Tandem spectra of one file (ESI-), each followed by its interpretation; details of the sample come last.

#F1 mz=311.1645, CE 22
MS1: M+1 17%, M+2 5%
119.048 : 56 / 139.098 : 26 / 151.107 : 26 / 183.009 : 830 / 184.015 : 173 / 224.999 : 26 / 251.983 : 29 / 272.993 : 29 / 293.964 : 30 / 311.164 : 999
The ion is C17H27O3S-. This scan alone may not settle the call. Much of the strong signal is not assigned to this ion. Retention time: 0.9 min.

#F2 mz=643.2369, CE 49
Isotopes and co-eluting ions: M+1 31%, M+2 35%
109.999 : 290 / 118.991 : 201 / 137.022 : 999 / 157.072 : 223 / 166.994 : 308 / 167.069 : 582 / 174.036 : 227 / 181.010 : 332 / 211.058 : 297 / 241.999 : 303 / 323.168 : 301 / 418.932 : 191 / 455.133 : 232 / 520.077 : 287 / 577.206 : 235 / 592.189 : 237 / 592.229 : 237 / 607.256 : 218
Best ion formula, uncertain: C33H40ClN2O9-. Another ion of the same compound would help confirm this. Retention time: 1.0 min.

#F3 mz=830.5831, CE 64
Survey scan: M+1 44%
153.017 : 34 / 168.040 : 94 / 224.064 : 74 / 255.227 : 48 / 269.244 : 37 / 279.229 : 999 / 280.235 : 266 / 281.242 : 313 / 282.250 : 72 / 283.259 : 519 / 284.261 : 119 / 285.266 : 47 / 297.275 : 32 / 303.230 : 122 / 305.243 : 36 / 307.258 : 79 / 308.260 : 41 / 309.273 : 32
Best ion formula, uncertain: C45H85NO10P-. This scan alone may not settle the call. Retention time: 1.2 min.

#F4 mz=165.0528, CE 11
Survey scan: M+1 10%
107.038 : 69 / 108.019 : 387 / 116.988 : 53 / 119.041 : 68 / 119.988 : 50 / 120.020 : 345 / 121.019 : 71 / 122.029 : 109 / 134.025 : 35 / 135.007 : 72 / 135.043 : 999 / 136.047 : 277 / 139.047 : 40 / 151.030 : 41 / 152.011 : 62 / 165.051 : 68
Neutral losses: CH2O to 135.043. Small ions: 108.019 C4H2N3O-. Retention time: 1.3 min.

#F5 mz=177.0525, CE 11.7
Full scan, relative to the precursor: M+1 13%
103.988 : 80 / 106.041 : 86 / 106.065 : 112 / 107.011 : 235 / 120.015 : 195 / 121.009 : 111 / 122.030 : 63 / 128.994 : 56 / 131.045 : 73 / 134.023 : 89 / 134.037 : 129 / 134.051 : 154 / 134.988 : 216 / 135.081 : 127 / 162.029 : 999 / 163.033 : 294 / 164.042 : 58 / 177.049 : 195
Not annotated. Retention time: 1.3 min.

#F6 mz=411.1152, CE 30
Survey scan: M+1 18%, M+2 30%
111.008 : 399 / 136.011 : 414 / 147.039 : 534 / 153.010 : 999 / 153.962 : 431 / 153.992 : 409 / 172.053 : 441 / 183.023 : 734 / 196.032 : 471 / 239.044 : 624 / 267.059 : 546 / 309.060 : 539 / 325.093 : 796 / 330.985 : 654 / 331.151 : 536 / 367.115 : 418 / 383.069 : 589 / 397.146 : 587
Small ions: 111.008 C5H3O3-. Retention time: 1.4 min.

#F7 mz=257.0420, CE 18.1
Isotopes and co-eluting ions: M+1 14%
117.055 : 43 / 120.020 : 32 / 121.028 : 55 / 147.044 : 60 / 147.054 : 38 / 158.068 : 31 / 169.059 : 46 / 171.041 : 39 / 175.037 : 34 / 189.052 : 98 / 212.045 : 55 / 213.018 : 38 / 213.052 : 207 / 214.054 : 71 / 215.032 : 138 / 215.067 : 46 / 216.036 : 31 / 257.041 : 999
Neutral losses: C2H2O to 215.032, CO2 to 213.052, C3H2O3 to 171.041. Formula candidates: C7H14O8P- (score 0.65, explains 50%). The first would be C7H15O8P as [M-H]-. Under C7H14O8P-: fragments: 215.032 C5H12O7P-, 213.052 C6H14O6P-, 175.037 C3H12O6P-, 171.041 C4H12O5P-, 121.028 C7H5O2-, 117.055 C5H9O3-. Retention time: 1.4 min.

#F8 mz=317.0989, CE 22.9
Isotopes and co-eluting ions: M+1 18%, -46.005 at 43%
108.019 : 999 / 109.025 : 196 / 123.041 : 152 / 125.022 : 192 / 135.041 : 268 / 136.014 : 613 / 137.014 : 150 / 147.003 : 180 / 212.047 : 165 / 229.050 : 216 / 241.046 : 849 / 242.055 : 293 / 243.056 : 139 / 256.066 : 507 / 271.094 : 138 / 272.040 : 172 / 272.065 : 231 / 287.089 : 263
Neutral losses: CH2O to 287.089, C2H7N to 272.040, CH2O2 to 271.094. Small ions: 108.019 C4H2N3O-. Retention time: 1.4 min.

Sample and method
Source: Homo sapiens
MS platform: Agilent 6550 QTOF
Material: follicular fluid
Method: HILIC negative mode
Clinical group: unexplained infertility
This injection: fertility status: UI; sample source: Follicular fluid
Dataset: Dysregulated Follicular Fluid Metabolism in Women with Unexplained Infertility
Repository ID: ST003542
